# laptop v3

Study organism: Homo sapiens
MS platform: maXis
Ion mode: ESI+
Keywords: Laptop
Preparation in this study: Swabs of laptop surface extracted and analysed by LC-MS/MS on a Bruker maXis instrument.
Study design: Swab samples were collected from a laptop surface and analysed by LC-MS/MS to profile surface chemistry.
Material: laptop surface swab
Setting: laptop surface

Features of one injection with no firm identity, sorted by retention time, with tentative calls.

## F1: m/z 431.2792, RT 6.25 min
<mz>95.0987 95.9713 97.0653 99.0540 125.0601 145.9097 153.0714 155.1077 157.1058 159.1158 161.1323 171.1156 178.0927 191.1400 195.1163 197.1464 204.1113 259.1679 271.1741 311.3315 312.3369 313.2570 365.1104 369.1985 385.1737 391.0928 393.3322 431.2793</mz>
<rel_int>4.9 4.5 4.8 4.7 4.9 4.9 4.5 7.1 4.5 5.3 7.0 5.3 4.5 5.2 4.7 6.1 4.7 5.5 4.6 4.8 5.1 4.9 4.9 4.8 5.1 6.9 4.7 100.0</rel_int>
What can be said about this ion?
Tentative composition C26H39O5+.

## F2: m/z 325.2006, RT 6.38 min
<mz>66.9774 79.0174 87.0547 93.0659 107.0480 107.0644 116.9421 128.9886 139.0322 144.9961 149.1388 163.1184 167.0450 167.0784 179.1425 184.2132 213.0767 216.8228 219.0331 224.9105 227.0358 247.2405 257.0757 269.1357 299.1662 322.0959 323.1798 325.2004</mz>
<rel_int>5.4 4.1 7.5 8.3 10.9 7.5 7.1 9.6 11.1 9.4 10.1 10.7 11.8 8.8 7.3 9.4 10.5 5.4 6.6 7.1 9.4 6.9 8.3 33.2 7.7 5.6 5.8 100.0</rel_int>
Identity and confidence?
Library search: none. No formula scored well. Losses from the precursor: C6H10O4 to 179.1425. By mass alone: 149.1388 C5H17N4O+, 87.0547 C3H7N2O+, 79.0174 C5H3O+.

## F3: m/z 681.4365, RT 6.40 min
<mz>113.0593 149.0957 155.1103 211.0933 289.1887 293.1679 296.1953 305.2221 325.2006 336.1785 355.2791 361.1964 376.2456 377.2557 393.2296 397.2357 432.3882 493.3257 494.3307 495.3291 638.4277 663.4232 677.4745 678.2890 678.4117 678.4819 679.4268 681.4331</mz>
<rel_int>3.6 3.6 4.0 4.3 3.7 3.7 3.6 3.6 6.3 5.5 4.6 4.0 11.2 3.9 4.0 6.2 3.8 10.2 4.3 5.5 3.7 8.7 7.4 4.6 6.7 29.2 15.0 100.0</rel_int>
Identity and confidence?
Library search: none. No formula scored well. Losses from the precursor: H2O to 663.4232, HNCO to 638.4277.

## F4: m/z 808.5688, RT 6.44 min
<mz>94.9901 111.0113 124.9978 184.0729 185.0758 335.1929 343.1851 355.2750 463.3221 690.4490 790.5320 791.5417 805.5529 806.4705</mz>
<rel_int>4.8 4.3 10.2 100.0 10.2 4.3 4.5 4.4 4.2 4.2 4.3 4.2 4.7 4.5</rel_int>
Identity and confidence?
[M+H]+ of C42H82NO11P; a weak lead is CCCCCCCCCCCCCCCC(=O)OCC(COP(=O)([O-])OCC[N+](C)(C)C)OC(=O)CCCCCCCC1OOC(CCCCCCCC)O1 or something close to it. Class: Glycerophospholipids.
Possible structures (probability): CCCCCCCCCCCCCCCC(=O)OCC(COP(=O)([O-])OCC[N+](C)(C)C)OC(=O)CCCCCCCC1OOC(CCCCCCCC)O1 as [M+H]+: 0.51; CCCCCCCCCCCCCCCC(=O)OCC(COP(=O)(O)OCC[N+](C)(C)C)OC(=O)CCCCCCCC1OOOC1CCCCCCCC as [M]+: 0.03; none of these: 0.46
Peak formulas, by exact mass: 94.9901 CH4O3P+; 184.0729 C5H15NO4P+; 791.5417 C42H80O11P+ loss of NH3

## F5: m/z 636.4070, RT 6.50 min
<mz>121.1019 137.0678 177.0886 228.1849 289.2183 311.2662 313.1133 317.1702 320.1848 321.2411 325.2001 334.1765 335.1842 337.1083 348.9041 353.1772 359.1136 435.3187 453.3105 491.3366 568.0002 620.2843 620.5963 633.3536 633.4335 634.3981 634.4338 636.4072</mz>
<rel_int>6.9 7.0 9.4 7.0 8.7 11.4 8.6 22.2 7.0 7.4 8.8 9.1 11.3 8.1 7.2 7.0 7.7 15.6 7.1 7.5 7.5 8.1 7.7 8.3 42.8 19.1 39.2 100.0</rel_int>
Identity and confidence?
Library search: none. No formula scored well. By mass alone: 121.1019 C9H13+.

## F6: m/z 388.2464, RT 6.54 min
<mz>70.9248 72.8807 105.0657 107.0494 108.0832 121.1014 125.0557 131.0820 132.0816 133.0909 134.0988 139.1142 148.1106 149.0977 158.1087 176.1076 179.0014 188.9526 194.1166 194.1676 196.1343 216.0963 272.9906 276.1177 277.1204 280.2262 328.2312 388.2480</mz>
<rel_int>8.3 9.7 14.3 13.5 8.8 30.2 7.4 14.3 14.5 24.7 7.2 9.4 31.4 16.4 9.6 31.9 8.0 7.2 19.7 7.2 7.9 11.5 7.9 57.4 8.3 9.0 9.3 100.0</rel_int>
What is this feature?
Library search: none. No formula scored well. By mass alone: 132.0816 C9H10N+, 121.1014 C9H13+, 107.0494 C7H7O+, 105.0657 C3H9N2O2+.

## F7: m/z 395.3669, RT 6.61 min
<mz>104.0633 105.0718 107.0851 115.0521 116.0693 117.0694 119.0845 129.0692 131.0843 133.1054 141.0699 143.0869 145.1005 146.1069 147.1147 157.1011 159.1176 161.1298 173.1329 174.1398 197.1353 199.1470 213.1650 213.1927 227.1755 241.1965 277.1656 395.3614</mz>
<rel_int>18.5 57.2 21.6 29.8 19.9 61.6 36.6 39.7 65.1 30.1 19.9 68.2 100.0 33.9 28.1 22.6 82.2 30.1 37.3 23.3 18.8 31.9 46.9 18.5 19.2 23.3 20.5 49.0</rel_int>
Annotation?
Tentative composition C29H47+.

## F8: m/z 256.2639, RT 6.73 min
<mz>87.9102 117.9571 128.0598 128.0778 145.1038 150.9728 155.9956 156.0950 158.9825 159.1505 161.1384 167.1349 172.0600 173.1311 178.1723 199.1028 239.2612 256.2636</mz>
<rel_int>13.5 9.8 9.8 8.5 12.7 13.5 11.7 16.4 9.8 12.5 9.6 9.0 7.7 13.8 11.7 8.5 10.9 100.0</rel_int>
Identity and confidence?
Tentative composition C16H34NO+. A better scan would help confirm this.

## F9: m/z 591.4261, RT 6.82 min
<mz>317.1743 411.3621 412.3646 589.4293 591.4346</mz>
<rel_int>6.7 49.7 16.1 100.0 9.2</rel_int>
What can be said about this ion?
Tentative composition C35H59O7+. Some main peaks are unassigned, so the spectrum may be mixed.

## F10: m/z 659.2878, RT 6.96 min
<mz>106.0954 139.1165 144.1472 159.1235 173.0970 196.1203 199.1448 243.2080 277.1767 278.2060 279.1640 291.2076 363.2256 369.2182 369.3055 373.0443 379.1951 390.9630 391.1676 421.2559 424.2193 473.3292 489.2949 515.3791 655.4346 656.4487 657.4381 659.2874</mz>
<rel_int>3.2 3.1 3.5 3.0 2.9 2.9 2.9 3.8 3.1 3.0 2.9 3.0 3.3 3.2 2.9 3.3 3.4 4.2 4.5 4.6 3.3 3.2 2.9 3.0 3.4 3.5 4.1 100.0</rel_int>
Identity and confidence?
Tentative composition C33H50NaO8P2+. Another ion of the same compound would help confirm this.

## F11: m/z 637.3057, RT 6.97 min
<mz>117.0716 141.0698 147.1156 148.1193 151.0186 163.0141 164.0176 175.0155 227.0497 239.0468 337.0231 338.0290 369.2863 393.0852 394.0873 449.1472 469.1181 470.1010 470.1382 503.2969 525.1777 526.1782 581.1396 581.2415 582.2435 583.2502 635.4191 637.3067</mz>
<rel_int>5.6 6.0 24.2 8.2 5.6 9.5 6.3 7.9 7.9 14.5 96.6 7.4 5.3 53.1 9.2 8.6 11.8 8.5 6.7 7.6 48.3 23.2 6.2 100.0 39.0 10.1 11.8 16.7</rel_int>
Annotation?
Tentative composition C33H51O8P2+.
Possible structures for C33H50O8P2 [M+H]+ (probability): CC(C)(C)c1ccc(OP2(=O)OCC3(CO2)COP(=O)(Oc2ccc(C(C)(C)C)cc2C(C)(C)C)OC3)c(C(C)(C)C)c1: 0.47; none of these: 0.53
Peak formulas, by exact mass: 141.0698 C11H9+; 175.0155 C6H8O4P+; 239.0468 C11H12O4P+; 337.0231 C11H15O8P2+; 393.0852 C15H23O8P2+; 449.1472 C19H31O8P2+; 469.1181 C21H27O8P2+; 525.1777 C25H35O8P2+; 581.2415 C29H43O8P2+ loss of C4H8; 637.3067 precursor

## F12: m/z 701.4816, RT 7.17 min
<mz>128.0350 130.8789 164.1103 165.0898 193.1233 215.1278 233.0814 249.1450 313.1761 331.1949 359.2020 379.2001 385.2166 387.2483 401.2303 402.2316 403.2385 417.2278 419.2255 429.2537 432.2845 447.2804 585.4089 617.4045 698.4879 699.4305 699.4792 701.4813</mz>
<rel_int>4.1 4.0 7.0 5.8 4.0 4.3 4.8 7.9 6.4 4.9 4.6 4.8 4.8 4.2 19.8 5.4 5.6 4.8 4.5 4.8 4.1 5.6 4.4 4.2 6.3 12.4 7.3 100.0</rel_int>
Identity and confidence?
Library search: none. No formula scored well. By mass alone: 128.0350 C5H6NO3+.

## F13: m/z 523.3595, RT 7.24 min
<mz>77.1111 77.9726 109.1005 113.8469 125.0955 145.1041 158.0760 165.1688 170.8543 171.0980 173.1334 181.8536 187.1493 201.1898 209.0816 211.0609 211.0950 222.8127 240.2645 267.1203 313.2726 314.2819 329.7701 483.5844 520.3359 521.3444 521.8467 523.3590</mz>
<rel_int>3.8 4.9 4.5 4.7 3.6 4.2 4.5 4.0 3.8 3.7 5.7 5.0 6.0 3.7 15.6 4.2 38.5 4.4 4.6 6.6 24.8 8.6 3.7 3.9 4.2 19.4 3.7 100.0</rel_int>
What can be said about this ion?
Tentative composition C28H52NaO7+.
Peak formulas, by exact mass: 109.1005 C8H13+; 125.0955 C8H13O+; 171.0980 C7H16NaO3+; 173.1334 C13H17+; 209.0816 C11H13O4+; 211.0609 C10H11O5+; 267.1203 C12H20NaO5+; 313.2726 C19H37O3+; 523.3590 precursor

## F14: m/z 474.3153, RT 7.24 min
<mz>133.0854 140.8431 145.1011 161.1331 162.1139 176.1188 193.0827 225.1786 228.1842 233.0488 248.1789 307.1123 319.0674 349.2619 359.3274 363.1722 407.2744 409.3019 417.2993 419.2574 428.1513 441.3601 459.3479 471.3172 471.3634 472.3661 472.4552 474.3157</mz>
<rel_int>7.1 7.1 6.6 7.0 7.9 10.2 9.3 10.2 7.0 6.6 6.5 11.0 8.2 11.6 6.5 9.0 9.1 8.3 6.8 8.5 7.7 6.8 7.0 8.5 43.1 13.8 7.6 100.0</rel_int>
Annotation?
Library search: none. No formula scored well. By mass alone: 161.1331 C12H17+, 145.1011 C11H13+.

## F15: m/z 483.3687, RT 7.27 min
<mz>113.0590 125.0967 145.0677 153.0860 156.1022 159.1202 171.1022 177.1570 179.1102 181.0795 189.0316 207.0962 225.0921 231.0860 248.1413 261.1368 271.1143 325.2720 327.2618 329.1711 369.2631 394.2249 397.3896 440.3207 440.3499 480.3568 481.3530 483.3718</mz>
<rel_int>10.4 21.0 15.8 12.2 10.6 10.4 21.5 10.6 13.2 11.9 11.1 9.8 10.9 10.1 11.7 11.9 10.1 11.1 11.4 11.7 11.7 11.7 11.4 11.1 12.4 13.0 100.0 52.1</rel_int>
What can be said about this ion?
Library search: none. No formula scored well. By mass alone: 171.1022 C9H15O3+, 156.1022 C8H14NO2+, 125.0967 C8H13O+.
